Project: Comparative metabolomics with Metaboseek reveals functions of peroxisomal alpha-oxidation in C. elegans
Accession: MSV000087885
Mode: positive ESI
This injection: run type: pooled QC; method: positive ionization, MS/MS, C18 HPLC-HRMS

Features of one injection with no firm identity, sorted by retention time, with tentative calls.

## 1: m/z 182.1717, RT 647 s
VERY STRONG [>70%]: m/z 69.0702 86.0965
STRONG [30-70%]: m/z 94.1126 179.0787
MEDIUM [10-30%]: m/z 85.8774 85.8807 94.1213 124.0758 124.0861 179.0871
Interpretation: Formula: undetermined. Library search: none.

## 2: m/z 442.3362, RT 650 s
VERY STRONG [>70%]: m/z 59.0496 [C3H7O+]
STRONG [30-70%]: m/z 117.0908 [C6H13O2+] 425.3095 [C21H45O8+ (loss of NH3)]
MEDIUM [10-30%]: m/z 57.0340 [C3H5O+] 175.1323 [C9H19O3+]
WEAK [<10%]: m/z 75.9940 179.0617 179.0702 [C10H11O3+] 233.1740 [C12H25O4+] 304.0502
Interpretation: Likely PPG (7), CC(O)COC(C)COC(C)COC(C)COC(C)COC(C)COC(C)CO (C21H44O8, [M+NH4]+). Likely class: Organooxygen compounds. (p = 0.82).
Possible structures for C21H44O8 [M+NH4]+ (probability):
PPG (7), CC(O)COC(C)COC(C)COC(C)COC(C)COC(C)COC(C)CO 0.82
CC(O)COCC(C)OCC(C)OCC(C)OCC(C)OCC(C)OCC(C)O 0.03
none of these 0.15

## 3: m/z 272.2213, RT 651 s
VERY STRONG [>70%]: m/z 62.0605 [C2H8NO+]
STRONG [30-70%]: m/z 254.2107 [C15H28NO2+ (loss of H2O)]
MEDIUM [10-30%]: m/z 255.1949 [C15H27O3+ (loss of NH3)] 272.2214 [precursor]
WEAK [<10%]: m/z 83.0857 [C6H11+ (loss of C9H19NO3)] 85.8803 95.0855 [C7H11+ (loss of C8H19NO3)] 165.1633 226.0506 229.1788 [C13H25O3+ (loss of C2H5N)]
Interpretation: C15H30NO3+; most likely C15H29NO3 as [M+H]+. No structure assigned. (p = 0.84).
Possible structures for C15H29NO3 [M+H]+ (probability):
CC(=O)CCCCCCCCCCC(=O)NCCO (in silico) 0.14
none of these 0.86

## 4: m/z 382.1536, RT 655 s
VERY STRONG [>70%]: m/z 250.1115 [C11H16N5S+ (loss of C5H8O4)] 382.1535 [precursor]
STRONG [30-70%]: m/z 182.0488
MEDIUM [10-30%]: m/z 194.0489 [C7H8N5S+ (loss of C9H16O4)] 224.9367
WEAK [<10%]: m/z 85.8833 103.0256 179.0736 [C7H15O3S+] 249.2412 304.0453
Interpretation: Ion formula probably C16H24N5O4S+. Likely class: Purine nucleosides. (p = 0.60).
Possible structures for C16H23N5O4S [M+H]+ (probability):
CSc1nc(NCC=C(C)C)c2ncn(C3OC(CO)C(O)C3O)c2n1 0.44
C=C(C)CCNc1nc(SC)nc2c1ncn2C1OC(CO)C(O)C1O 0.04
none of these 0.52

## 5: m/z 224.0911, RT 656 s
VERY STRONG [>70%]: m/z 146.0596 [C9H8NO+ (loss of C2H6O3)]
STRONG [30-70%]: m/z 178.0857 [C10H12NO2+ (loss of CH2O2)]
MEDIUM [10-30%]: m/z 164.0701 [C9H10NO2+ (loss of C2H4O2)]
WEAK [<10%]: m/z 53.9242 124.1328 128.0340 [C5H6NO3+ (loss of C6H8O)] 135.0978 179.0809 199.1053 206.0804 [C11H12NO3+ (loss of H2O)]
Interpretation: C11H14NO4+; most likely C11H13NO4 as [M+H]+. No structure assigned. (p = 0.82)

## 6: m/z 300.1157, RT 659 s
VERY STRONG [>70%]: m/z 125.0707 [C6H9N2O+ (loss of C10H9NS)] 176.0525 [C10H10NS+ (loss of C6H8N2O)]
STRONG [30-70%]: m/z 300.1153 [precursor]
WEAK [<10%]: m/z 68.9665 85.8925 91.9757 94.1136 135.1010 155.0943 179.0871
Interpretation: Ion formula probably C16H18N3OS+. (p = 0.51)

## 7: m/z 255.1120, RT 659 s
VERY STRONG [>70%]: m/z 255.1121 [precursor]
STRONG [30-70%]: m/z 227.1173 [C14H15N2O+ (loss of CO)]
MEDIUM [10-30%]: m/z 212.0939 [C13H12N2O+•] 227.0806 [C13H11N2O2+ (loss of C2H4)] 240.0885 [C14H12N2O2+•]
WEAK [<10%]: m/z 135.0921 [C8H11N2+ (loss of C7H4O2)] 195.1012 199.1232 [C13H15N2+ (loss of C2O2)] 210.0910 [C14H12NO+ (loss of CH3NO)] 237.1023 [C15H13N2O+ (loss of H2O)]
Interpretation: C15H15N2O2+; most likely C15H14N2O2 as [M+H]+. No structure assigned. (p = 0.86)

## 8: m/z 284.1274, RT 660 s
VERY STRONG [>70%]: m/z 62.0605 [C2H8NO+]
STRONG [30-70%]: m/z 266.2108
MEDIUM [10-30%]: m/z 120.0805 [C8H10N+ (loss of C9H8O3)] 147.1164 [C11H15+ (loss of C6H3NO3)] 166.0859 [C9H12NO2+ (loss of C8H6O)]
WEAK [<10%]: m/z 81.0700 [C6H9+] 91.0542 [C7H7+ (loss of C10H11NO3)] 95.0854 [C7H11+ (loss of C10H7NO3)] 111.0802 [C7H11O+ (loss of C10H7NO2)] 187.1474
Interpretation: C17H18NO3+; most likely C17H17NO3 as [M+H]+. No structure assigned. (p = 0.83).
Possible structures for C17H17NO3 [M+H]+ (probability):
O=C(Cc1ccccc1)NC(Cc1ccccc1)C(=O)O 0.14
none of these 0.86

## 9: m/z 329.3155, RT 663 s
VERY STRONG [>70%]: m/z 329.3154 [precursor]
STRONG [30-70%]: m/z 142.1587 [C9H20N+ (loss of C10H21NO2)]
MEDIUM [10-30%]: m/z 128.1429 [C8H18N+] 170.1535 [C10H20NO+ (loss of C9H21NO)] 225.8584
WEAK [<10%]: m/z 85.8781 174.8649 297.1017 304.0330 304.0521
Interpretation: Ion formula probably C19H41N2O2+. (p = 0.79)

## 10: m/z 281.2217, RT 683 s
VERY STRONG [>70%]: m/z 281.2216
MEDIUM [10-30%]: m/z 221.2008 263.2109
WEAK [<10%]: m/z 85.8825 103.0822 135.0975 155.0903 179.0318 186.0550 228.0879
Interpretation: The ion is C16H29N2O2+.

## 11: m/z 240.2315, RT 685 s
VERY STRONG [>70%]: m/z 84.0809 [C5H10N+ (loss of C10H20O)]
STRONG [30-70%]: m/z 81.0700 [C6H9+ (loss of C9H21NO)]
MEDIUM [10-30%]: m/z 240.2312 [precursor]
WEAK [<10%]: m/z 68.9275 69.0702 [C5H9+ (loss of C10H21NO)] 71.9792 191.1034 207.7916
Interpretation: C15H30NO+; most likely C15H29NO as [M+H]+. No structure assigned. (p = 0.72).
Possible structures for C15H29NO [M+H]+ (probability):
CC(O)CCCCCC1CCC2CCC(C)N12 0.08
CCCCCCCCC1OCN2CCCCC12 0.05
C=CCCCC1CCCC(CCCC(C)O)N1 (in silico) 0.03
none of these 0.84

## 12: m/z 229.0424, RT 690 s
VERY STRONG [>70%]: m/z 144.0440 [C9H6NO+ (loss of C3H3NS)]
STRONG [30-70%]: m/z 86.0060 [C3H4NS+ (loss of C9H5NO)]
MEDIUM [10-30%]: m/z 229.0425 [precursor]
WEAK [<10%]: m/z 85.8877 124.0316 135.0968 179.0646 179.0742 181.0966 211.0833
Interpretation: [M+H]+ of C12H8N2OS; best candidate, uncertain: Indothiazinone, O=C(c1nccs1)c1c[nH]c2ccccc12. The call may need more than this one scan. (p = 0.56).
Possible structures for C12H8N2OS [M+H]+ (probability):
Indothiazinone, O=C(c1nccs1)c1c[nH]c2ccccc12 0.56
none of these 0.44

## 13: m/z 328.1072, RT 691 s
VERY STRONG [>70%]: m/z 328.1069 [precursor]
STRONG [30-70%]: m/z 185.0706 [C11H9N2O+ (loss of C9H5NO)] 213.0650 [C12H9N2O2+ (loss of C8H5N)]
WEAK [<10%]: m/z 85.8796 85.8824 179.0666 179.0781 213.9875 225.9773 304.0432
Interpretation: Ion formula probably C20H14N3O2+. (p = 0.80)

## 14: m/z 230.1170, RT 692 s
VERY STRONG [>70%]: m/z 212.1064 [C14H14NO+ (loss of H2O)] 230.1169 [precursor]
MEDIUM [10-30%]: m/z 100.0756 [C5H10NO+ (loss of C9H6O)]
Interpretation: C14H16NO2+; most likely C14H15NO2 as [M+H]+. No structure assigned. (p = 0.74).
Possible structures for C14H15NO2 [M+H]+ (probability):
5,6,7,8,9,10-hexahydrocyclohepta[b]indole-4-carboxylic acid, O=C(O)c1cccc2c3c([nH]c12)CCCCC3 0.11
6-methyl-6,7,8,9-tetrahydro-5H-carbazole-1-carboxylic acid, CC1CCc2[nH]c3c(C(=O)O)cccc3c2C1 0.05
3-methyl-6,7,8,9-tetrahydro-5H-carbazole-1-carboxylic acid, Cc1cc(C(=O)O)c2[nH]c3c(c2c1)CCCC3 0.03
none of these 0.81

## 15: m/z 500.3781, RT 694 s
VERY STRONG [>70%]: m/z 59.0496 [C3H7O+]
MEDIUM [10-30%]: m/z 57.0340 [C3H5O+] 117.0905 [C6H13O2+] 483.3507 [C24H51O9+ (loss of NH3)]
WEAK [<10%]: m/z 85.8933 123.9988 175.1325 [C9H19O3+] 179.0603 179.0843 [C14H11+] 304.0444
Interpretation: Likely PPG (8), CC(O)COC(C)COC(C)COC(C)COC(C)COC(C)COC(C)COC(C)CO (C24H50O9, [M+NH4]+). Likely class: Organooxygen compounds. (p = 0.82).
Possible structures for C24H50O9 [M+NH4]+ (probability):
PPG (8), CC(O)COC(C)COC(C)COC(C)COC(C)COC(C)COC(C)COC(C)CO 0.82
none of these 0.18

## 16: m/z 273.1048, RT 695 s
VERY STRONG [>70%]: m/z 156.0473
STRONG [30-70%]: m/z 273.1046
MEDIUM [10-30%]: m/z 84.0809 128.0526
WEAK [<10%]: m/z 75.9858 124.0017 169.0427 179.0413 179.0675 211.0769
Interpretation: Tentative formulas, best first: C15H17N2OS+, score 0.66. If right, neutral C15H16N2OS, [M+H]+. Assuming C15H17N2OS+: fragment formulas: 156.0473 C7H10NOS+, 128.0526 C6H10NS+, 84.0809 C5H10N+. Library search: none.

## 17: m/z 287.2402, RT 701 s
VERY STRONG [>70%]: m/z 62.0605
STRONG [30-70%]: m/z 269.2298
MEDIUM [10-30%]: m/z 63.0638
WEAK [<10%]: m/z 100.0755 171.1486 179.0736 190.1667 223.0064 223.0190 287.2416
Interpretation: C16H32NO3+; most likely C16H31NO3 as [M+H]+. No structure assigned. Likely class: Organonitrogen compounds. What was isolated is the M+1 isotope of that ion. (p = 0.91)

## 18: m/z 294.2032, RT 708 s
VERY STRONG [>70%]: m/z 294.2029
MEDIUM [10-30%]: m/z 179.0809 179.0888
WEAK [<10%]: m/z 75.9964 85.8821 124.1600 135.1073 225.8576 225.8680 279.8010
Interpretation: The ion is C15H29NNaO3+. Another ion of the same compound would help confirm this.

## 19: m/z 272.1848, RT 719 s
VERY STRONG [>70%]: m/z 106.0496 [C3H8NO3+ (loss of C11H18O)]
MEDIUM [10-30%]: m/z 60.0449 [C2H6NO+] 83.0858 [C6H11+ (loss of C8H15NO4)] 88.0394 [C3H6NO2+ (loss of C11H20O2)] 149.1321 [C11H17+ (loss of C3H9NO4)] 224.2038 272.1852 [precursor]
WEAK [<10%]: m/z 107.0854 [C8H11+ (loss of C6H15NO4)] 179.0310 179.0840
Interpretation: C14H26NO4+; most likely C14H25NO4 as [M+H]+. No structure assigned. Likely class: Carboxylic acids and derivatives. (p = 0.90)

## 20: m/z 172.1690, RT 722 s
VERY STRONG [>70%]: m/z 172.1691 [precursor]
MEDIUM [10-30%]: m/z 116.1065 [C6H14NO+ (piece *N(CCCC)C(C)=O)] 130.1587 [C8H20N+ (loss of C2H2O)]
WEAK [<10%]: m/z 57.0704 [C4H9+ (piece *CCCC)] 60.0448 [C2H6NO+ (loss of C8H16)] 75.8826 75.9990 164.0954
Interpretation: Likely N,N-Dibutylacetamide, CCCCN(CCCC)C(C)=O (C10H21NO, [M+H]+). (p = 0.71).
Possible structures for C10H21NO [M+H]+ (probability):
N,N-Dibutylacetamide, CCCCN(CCCC)C(C)=O 0.71
none of these 0.29

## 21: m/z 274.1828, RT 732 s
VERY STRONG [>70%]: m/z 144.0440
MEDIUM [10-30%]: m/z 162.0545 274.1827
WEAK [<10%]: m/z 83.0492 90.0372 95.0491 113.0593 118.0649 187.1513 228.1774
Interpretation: Ion formula probably C14H28NO2S+.

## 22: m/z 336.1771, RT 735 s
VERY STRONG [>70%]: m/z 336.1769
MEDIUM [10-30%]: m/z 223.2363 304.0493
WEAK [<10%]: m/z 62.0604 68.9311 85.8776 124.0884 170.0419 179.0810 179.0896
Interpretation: The ion is C16H27NNaO5+. Another ion of the same compound would help confirm this.

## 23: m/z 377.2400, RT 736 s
VERY STRONG [>70%]: m/z 377.2401 [precursor]
MEDIUM [10-30%]: m/z 165.0993 [C7H14N2NaO+] 166.0835 [C7H13NNaO2+] 211.1051 [C8H16N2NaO3+ (loss of C11H18O)]
WEAK [<10%]: m/z 75.9964 85.8765 179.0397 179.0918 225.9940 266.1924
Interpretation: Ion formula probably C19H34N2NaO4+. This scan alone may not settle the call. (p = 0.69)

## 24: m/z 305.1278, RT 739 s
VERY STRONG [>70%]: m/z 245.1067 [C17H13N2+ (loss of C2H4O2)] 305.1275 [precursor]
MEDIUM [10-30%]: m/z 223.0172
WEAK [<10%]: m/z 85.8870 127.8427 145.9067 179.0803 [C9H11N2O2+ (loss of C10H6)] 179.0898 223.0053 246.1101
Interpretation: Ion formula probably C19H17N2O2+. (p = 0.80)

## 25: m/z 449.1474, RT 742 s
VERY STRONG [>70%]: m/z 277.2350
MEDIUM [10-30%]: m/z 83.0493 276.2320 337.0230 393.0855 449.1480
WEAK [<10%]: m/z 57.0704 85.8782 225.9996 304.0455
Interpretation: Precursor loses C4H8 to 393.0855. By mass alone: 83.0493 C5H7O+. Formula: undetermined. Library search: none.

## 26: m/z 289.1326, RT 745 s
VERY STRONG [>70%]: m/z 289.1324 [precursor]
MEDIUM [10-30%]: m/z 130.0652 [C9H8N+ (loss of C10H9NO)] 144.0804 [C10H10N+ (loss of C9H7NO)] 172.0753 [C11H10NO+ (loss of C8H7N)] 245.1071 [C17H13N2+ (loss of C2H4O)] 247.0865 [C16H11N2O+ (loss of C3H6)]
WEAK [<10%]: m/z 85.8814 146.0600 [C9H8NO+ (loss of C10H9N)] 156.0804 [C11H10N+ (loss of C8H7NO)] 179.0767
Interpretation: Ion formula probably C19H17N2O+. (p = 0.84).
Possible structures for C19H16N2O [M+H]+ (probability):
1,1-bis(1H-indol-3-yl)propan-2-one, CC(=O)C(c1c[nH]c2ccccc12)c1c[nH]c2ccccc12 0.14
Malassezione, O=C(Cc1c[nH]c2ccccc12)Cc1c[nH]c2ccccc12 0.06
none of these 0.80

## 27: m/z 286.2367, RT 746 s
VERY STRONG [>70%]: m/z 120.0652 [C4H10NO3+ (loss of C12H22)]
STRONG [30-70%]: m/z 62.0605 [C2H8NO+] 102.0548 [C4H8NO2+ (loss of C12H24O)]
MEDIUM [10-30%]: m/z 74.0603 [C3H8NO+] 83.0857 [C6H11+] 149.1320 [C11H17+ (loss of C5H15NO3)] 268.2265 [C16H30NO2+ (loss of H2O)]
WEAK [<10%]: m/z 56.0499 [C3H6N+] 69.0703 [C5H9+] 93.0699 [C7H9+ (loss of C9H23NO3)]
Interpretation: C16H32NO3+; most likely C16H31NO3 as [M+H]+. No structure assigned. (p = 0.84)

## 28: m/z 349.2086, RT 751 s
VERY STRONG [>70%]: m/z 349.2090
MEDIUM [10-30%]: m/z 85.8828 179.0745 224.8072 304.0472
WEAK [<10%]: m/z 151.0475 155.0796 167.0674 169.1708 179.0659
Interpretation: The ion is C17H30N2NaO4+. Another ion of the same compound would help confirm this.

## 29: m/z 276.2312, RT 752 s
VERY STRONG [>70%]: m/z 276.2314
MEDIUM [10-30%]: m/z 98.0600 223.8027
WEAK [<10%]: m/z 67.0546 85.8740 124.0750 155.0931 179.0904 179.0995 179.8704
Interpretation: The ion is C18H30NO+. Another ion of the same compound would help confirm this.

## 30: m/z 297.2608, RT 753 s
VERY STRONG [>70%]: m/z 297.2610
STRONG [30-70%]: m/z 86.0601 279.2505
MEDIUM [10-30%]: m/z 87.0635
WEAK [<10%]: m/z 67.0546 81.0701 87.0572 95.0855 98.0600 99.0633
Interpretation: The ion is C18H34NO2+. What was isolated is the M+1 isotope of that ion.

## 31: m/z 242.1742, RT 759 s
VERY STRONG [>70%]: m/z 95.0854 [C7H11+ (loss of C6H13NO3)]
STRONG [30-70%]: m/z 130.0859 [C6H12NO2+ (loss of C7H12O)]
MEDIUM [10-30%]: m/z 74.0240 [C2H4NO2+ (loss of C11H20O)] 113.0956 [C7H13O+ (loss of C6H11NO2)]
WEAK [<10%]: m/z 58.0656 [C3H8N+ (loss of C10H16O3)] 83.0855 [C6H11+ (loss of C7H13NO3)] 84.0809 [C5H10N+ (loss of C8H14O3)] 85.1012 [C6H13+ (loss of C7H11NO3)] 170.9220 242.1743 [precursor]
Interpretation: C13H24NO3+; most likely C13H23NO3 as [M+H]+. No structure assigned. (p = 0.86)

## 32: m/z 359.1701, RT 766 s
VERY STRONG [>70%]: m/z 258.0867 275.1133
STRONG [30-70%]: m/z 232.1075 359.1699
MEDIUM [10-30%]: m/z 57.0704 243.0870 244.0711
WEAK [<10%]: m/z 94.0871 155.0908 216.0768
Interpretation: Tentative formulas, best first: C18H23N4O4+, score 0.39. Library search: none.

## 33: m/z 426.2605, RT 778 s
VERY STRONG [>70%]: m/z 254.2471 [C16H32NO+ (loss of C3H9O6P)]
MEDIUM [10-30%]: m/z 304.0484
WEAK [<10%]: m/z 85.8841 124.1210 124.1265 124.1319 135.0909 179.0684 179.0773 179.8545
Interpretation: Ion formula probably C19H41NO7P+. Likely class: Glycerophospholipids. (p = 0.61).
Possible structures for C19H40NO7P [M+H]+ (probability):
GP-NAE 14:0, CCCCCCCCCCCCCC(=O)NCCOP(=O)(O)OCC(O)CO 0.34
none of these 0.66

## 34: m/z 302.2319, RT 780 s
VERY STRONG [>70%]: m/z 172.0964 [C8H14NO3+ (loss of C8H18O)]
STRONG [30-70%]: m/z 154.0859 [C8H12NO2+ (loss of C8H20O2)]
MEDIUM [10-30%]: m/z 85.8780 179.0596 190.1069 [C8H16NO4+ (loss of C8H16)] 223.8365
WEAK [<10%]: m/z 57.0705 [C4H9+] 62.0603 [C2H8NO+] 71.0859 [C5H11+] 85.8750
Interpretation: C16H32NO4+; most likely C16H31NO4 as [M+H]+. No structure assigned. (p = 0.82)
